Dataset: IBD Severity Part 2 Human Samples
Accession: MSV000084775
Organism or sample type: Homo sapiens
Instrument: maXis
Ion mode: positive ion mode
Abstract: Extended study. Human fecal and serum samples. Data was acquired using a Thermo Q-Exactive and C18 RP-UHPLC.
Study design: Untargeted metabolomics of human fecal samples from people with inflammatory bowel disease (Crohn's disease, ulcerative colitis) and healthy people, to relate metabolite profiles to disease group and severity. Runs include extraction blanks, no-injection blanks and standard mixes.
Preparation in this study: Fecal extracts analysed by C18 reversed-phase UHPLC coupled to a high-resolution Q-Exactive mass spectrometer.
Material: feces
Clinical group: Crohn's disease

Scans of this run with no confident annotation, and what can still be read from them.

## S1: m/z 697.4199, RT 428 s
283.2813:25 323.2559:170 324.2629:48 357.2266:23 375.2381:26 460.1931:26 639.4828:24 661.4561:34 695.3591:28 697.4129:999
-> Ranked ion formulas (unconfirmed): C35H62NaO12+, score 0.30.

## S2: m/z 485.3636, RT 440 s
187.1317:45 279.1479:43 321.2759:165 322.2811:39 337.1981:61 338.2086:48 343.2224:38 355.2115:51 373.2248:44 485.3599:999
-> Best ion formula, uncertain: C29H50NaO4+. Another ion of the same compound would help confirm this.

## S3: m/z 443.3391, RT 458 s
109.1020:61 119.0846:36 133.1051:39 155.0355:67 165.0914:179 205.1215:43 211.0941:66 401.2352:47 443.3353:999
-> Small ions: 165.0914 C10H13O2+, 119.0846 C9H11+.

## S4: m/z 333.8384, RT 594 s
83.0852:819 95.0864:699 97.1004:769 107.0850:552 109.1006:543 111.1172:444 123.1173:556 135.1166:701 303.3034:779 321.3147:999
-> Small ions: 123.1173 C9H15+, 111.1172 C8H15+, 109.1006 C8H13+, 107.0850 C8H11+, 97.1004 C7H13+, 83.0852 C6H11+.
